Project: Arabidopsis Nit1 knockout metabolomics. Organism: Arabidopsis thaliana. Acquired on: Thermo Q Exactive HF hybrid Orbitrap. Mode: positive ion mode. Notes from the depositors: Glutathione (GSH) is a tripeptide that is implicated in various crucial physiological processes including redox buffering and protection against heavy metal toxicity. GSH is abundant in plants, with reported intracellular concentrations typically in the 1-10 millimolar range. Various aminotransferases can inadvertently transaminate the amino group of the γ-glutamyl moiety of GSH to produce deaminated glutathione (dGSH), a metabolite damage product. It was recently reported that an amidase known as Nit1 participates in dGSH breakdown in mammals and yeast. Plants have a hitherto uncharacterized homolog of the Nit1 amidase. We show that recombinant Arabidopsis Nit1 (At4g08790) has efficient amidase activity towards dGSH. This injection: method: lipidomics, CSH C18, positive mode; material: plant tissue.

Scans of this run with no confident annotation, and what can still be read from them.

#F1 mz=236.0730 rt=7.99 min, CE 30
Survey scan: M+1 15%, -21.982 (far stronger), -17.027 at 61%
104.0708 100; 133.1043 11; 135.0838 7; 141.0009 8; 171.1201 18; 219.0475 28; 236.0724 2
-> Mass differences fit NH3 to 219.0475. Low-mass fragments fit 104.0708 C4H10NO2+.

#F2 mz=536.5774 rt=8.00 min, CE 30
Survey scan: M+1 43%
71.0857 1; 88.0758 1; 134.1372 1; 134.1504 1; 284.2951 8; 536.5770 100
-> Best ion formula, uncertain: C36H74NO+. Likely class: Fatty Acyls.
Assigned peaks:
  71.0857 = C5H11+
  88.0758 = C4H10NO+
  284.2951 = C18H38NO+
  536.5770 = precursor

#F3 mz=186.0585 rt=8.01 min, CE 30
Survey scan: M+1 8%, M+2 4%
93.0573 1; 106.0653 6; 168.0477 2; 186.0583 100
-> Best ion formula, uncertain: C8H12NO2S+. This spectrum alone may not be enough to confirm it.
Assigned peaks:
  93.0573 = C6H7N+•
  106.0653 = C7H8N+
  168.0477 = C8H10NOS+
  186.0583 = precursor

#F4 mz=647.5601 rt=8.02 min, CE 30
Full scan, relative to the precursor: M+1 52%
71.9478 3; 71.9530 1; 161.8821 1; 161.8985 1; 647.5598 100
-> Composition C39H76NaO5+; not identified further. Another ion of the same compound would help confirm this.

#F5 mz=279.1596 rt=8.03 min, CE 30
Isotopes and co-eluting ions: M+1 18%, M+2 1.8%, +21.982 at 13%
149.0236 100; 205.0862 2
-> Tentatively Dibutyl phthalate, CCCCOC(=O)c1ccccc1C(=O)OCCCC or a related isomer (C16H22O4, [M+H]+). Likely class: Benzene and substituted derivatives.
Assigned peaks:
  149.0236 = C8H5O3+
Ranked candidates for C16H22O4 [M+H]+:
  48% Dibutyl phthalate, CCCCOC(=O)c1ccccc1C(=O)OCCCC
  7% Diisobutyl phthalate, CC(C)COC(=O)c1ccccc1C(=O)OCC(C)C
  5% Octyl hydrogen phthalate, CCCCCCCCOC(=O)c1ccccc1C(=O)O
  40% something else

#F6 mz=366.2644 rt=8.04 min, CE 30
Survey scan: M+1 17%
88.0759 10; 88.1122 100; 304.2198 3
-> Best ion formula, uncertain: C21H36NO4+.
Assigned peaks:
  88.0759 = C4H10NO+
  88.1122 = C5H14N+

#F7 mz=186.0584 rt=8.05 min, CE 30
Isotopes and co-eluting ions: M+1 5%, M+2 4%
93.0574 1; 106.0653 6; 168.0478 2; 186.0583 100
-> Best ion formula, uncertain: C8H12NO2S+. This spectrum alone may not be enough to confirm it.
Assigned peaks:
  93.0574 = C6H7N+•
  106.0653 = C7H8N+
  168.0478 = C8H10NOS+
  186.0583 = precursor

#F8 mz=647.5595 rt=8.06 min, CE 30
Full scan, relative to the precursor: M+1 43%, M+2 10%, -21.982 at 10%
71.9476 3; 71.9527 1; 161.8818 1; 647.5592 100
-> Composition C39H76NaO5+; not identified further. Another ion of the same compound would help confirm this.

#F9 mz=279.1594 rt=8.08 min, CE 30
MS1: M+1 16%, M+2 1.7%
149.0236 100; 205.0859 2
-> Tentatively Dibutyl phthalate, CCCCOC(=O)c1ccccc1C(=O)OCCCC or a related isomer (C16H22O4, [M+H]+). Likely class: Benzene and substituted derivatives.
Assigned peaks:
  149.0236 = C8H5O3+
Ranked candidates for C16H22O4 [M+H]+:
  48% Dibutyl phthalate, CCCCOC(=O)c1ccccc1C(=O)OCCCC
  7% Diisobutyl phthalate, CC(C)COC(=O)c1ccccc1C(=O)OCC(C)C
  5% Octyl hydrogen phthalate, CCCCCCCCOC(=O)c1ccccc1C(=O)O
  4% MEHP, CCCCC(CC)COC(=O)c1ccccc1C(=O)O
  36% something else

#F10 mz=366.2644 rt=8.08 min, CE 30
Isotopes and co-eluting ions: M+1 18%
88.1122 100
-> Best ion formula, uncertain: C21H36NO4+.
Assigned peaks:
  88.1122 = C5H14N+

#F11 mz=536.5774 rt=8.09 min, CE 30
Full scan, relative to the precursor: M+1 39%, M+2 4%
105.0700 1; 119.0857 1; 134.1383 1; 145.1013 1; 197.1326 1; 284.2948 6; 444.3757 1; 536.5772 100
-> Ion C36H74NO+, likely [M+H]+ of C36H73NO; structure open.
Assigned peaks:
  284.2948 = C18H38NO+
  536.5772 = precursor
Ranked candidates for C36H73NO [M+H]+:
  43% N-octadecyloctadecanamide, CCCCCCCCCCCCCCCCCCNC(=O)CCCCCCCCCCCCCCCCC
  6% 16-methyl-N-(16-methylheptadecyl)heptadecanamide, CC(C)CCCCCCCCCCCCCCCNC(=O)CCCCCCCCCCCCCCC(C)C
  51% something else

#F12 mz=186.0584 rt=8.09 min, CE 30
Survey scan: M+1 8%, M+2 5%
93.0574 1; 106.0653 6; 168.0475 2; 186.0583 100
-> Best ion formula, uncertain: C8H12NO2S+. This spectrum alone may not be enough to confirm it.
Assigned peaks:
  93.0574 = C6H7N+•
  106.0653 = C7H8N+
  168.0475 = C8H10NOS+
  186.0583 = precursor

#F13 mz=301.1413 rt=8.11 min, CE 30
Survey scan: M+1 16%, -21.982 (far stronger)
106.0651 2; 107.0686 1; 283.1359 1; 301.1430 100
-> Best ion formula, uncertain: C16H22NaO4+. A better scan would help confirm this.

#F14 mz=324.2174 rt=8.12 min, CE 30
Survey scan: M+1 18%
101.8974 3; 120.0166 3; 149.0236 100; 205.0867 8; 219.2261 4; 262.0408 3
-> [M+NH4]+ of C18H26O4; probably Dipentyl phthalate, CCCCCOC(=O)c1ccccc1C(=O)OCCCCC or a near isomer. Likely class: Benzene and substituted derivatives.
Assigned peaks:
  149.0236 = C8H5O3+

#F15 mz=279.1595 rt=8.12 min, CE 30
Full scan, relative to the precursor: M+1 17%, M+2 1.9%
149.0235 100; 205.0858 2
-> Tentatively Dibutyl phthalate, CCCCOC(=O)c1ccccc1C(=O)OCCCC or a related isomer (C16H22O4, [M+H]+).
Assigned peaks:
  149.0235 = C8H5O3+
Ranked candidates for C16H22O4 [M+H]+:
  48% Dibutyl phthalate, CCCCOC(=O)c1ccccc1C(=O)OCCCC
  7% Diisobutyl phthalate, CC(C)COC(=O)c1ccccc1C(=O)OCC(C)C
  5% Octyl hydrogen phthalate, CCCCCCCCOC(=O)c1ccccc1C(=O)O
  3% MEHP, CCCCC(CC)COC(=O)c1ccccc1C(=O)O
  37% something else

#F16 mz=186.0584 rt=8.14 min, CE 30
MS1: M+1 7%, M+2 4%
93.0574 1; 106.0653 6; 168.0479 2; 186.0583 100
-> Best ion formula, uncertain: C8H12NO2S+. This spectrum alone may not be enough to confirm it.
Assigned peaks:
  93.0574 = C6H7N+•
  106.0653 = C7H8N+
  168.0479 = C8H10NOS+
  186.0583 = precursor

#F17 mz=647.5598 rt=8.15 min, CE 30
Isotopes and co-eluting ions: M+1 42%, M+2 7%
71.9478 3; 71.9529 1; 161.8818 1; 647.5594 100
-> Composition C39H76NaO5+; not identified further. Another ion of the same compound would help confirm this.

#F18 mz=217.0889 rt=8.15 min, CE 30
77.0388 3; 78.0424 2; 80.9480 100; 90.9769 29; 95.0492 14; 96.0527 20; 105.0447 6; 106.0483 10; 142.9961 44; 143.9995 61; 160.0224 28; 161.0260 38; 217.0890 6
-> Mass differences fit C4H8 to 161.0260. Low-mass fragments fit 95.0492 C6H7O+.

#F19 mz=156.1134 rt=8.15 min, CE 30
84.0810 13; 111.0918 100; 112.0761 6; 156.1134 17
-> Ion C7H14N3O+, likely [M+H]+ of C7H13N3O; structure open. Likely class: Carboxylic acids and derivatives.
Assigned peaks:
  84.0810 = C5H10N+
  111.0918 = C6H11N2+
  112.0761 = C6H10NO+
  156.1134 = precursor

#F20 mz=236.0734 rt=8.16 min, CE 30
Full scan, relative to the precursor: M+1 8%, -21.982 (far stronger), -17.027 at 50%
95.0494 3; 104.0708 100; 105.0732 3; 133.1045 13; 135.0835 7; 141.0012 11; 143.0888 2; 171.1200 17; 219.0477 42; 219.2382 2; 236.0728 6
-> Best ion formula, uncertain: C12H14NO2S+. This spectrum alone may not be enough to confirm it.
Assigned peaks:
  141.0012 = C6H5O2S+
  219.0477 = C12H11O2S+
  236.0728 = precursor

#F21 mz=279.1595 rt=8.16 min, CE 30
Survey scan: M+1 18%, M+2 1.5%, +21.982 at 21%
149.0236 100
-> Tentatively Dibutyl phthalate, CCCCOC(=O)c1ccccc1C(=O)OCCCC or a related isomer (C16H22O4, [M+H]+). Likely class: Benzene and substituted derivatives.
Assigned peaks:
  149.0236 = C8H5O3+
Ranked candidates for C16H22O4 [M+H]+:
  48% Dibutyl phthalate, CCCCOC(=O)c1ccccc1C(=O)OCCCC
  7% Diisobutyl phthalate, CC(C)COC(=O)c1ccccc1C(=O)OCC(C)C
  6% Octyl hydrogen phthalate, CCCCCCCCOC(=O)c1ccccc1C(=O)O
  4% MEHP, CCCCC(CC)COC(=O)c1ccccc1C(=O)O
  35% something else

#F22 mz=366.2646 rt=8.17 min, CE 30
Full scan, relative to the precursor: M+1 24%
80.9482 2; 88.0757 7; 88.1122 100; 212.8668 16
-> Best ion formula, uncertain: C21H36NO4+.
Assigned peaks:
  88.0757 = C4H10NO+
  88.1122 = C5H14N+

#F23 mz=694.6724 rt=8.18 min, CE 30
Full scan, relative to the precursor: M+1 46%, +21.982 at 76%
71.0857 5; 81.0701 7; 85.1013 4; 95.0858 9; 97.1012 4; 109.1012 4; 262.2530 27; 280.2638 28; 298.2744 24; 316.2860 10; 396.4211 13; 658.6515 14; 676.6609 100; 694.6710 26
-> Likely the lipid Cer 44:1;O3 (C44H87NO4, [M+H]+).
Assigned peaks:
  71.0857 = C5H11+
  81.0701 = C6H9+
  95.0858 = C7H11+
  262.2530 = C18H32N+
  280.2638 = C18H34NO+
  298.2744 = C18H36NO2+
  316.2860 = C18H38NO3+
  396.4211 = C26H54NO+
  658.6515 = C44H84NO2+
  676.6609 = C44H86NO3+
  694.6710 = precursor

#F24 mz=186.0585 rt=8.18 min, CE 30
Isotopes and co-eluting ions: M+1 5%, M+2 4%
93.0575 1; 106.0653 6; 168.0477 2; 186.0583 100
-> Best ion formula, uncertain: C8H12NO2S+. This spectrum alone may not be enough to confirm it.
Assigned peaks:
  93.0575 = C6H7N+•
  106.0653 = C7H8N+
  168.0477 = C8H10NOS+
  186.0583 = precursor

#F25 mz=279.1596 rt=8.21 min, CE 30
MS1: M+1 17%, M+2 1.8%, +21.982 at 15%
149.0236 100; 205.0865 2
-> Tentatively Dibutyl phthalate, CCCCOC(=O)c1ccccc1C(=O)OCCCC or a related isomer (C16H22O4, [M+H]+). Likely class: Benzene and substituted derivatives.
Assigned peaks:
  149.0236 = C8H5O3+
Ranked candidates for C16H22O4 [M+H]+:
  47% Dibutyl phthalate, CCCCOC(=O)c1ccccc1C(=O)OCCCC
  6% Diisobutyl phthalate, CC(C)COC(=O)c1ccccc1C(=O)OCC(C)C
  5% Octyl hydrogen phthalate, CCCCCCCCOC(=O)c1ccccc1C(=O)O
  42% something else

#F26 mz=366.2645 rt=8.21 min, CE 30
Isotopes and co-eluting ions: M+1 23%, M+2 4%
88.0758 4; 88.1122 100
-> Best ion formula, uncertain: C21H36NO4+.
Assigned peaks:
  88.0758 = C4H10NO+
  88.1122 = C5H14N+

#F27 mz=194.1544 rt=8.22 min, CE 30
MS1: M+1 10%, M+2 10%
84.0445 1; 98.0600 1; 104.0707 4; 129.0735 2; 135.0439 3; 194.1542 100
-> Best ion formula, uncertain: C12H20NO+. This spectrum alone may not be enough to confirm it.

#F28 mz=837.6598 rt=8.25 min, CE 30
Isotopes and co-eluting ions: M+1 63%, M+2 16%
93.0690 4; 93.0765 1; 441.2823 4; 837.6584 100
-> [M+Na]+ of C51H90O7; probably Sitoindoside I, CCCCCCCCCCCCCCCC(=O)OCC1OC(OC2CCC3(C)C(=CCC4C3CCC3(C)C(C(C)CCC(CC)C(C)C)CCC43)C2)C(O)C(O)C1O or a near isomer.

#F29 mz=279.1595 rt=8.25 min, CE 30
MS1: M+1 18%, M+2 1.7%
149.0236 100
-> Tentatively Dibutyl phthalate, CCCCOC(=O)c1ccccc1C(=O)OCCCC or a related isomer (C16H22O4, [M+H]+). Likely class: Benzene and substituted derivatives.
Assigned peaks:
  149.0236 = C8H5O3+
Ranked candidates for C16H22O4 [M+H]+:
  47% Dibutyl phthalate, CCCCOC(=O)c1ccccc1C(=O)OCCCC
  7% Diisobutyl phthalate, CC(C)COC(=O)c1ccccc1C(=O)OCC(C)C
  5% Octyl hydrogen phthalate, CCCCCCCCOC(=O)c1ccccc1C(=O)O
  4% MEHP, CCCCC(CC)COC(=O)c1ccccc1C(=O)O
  37% something else
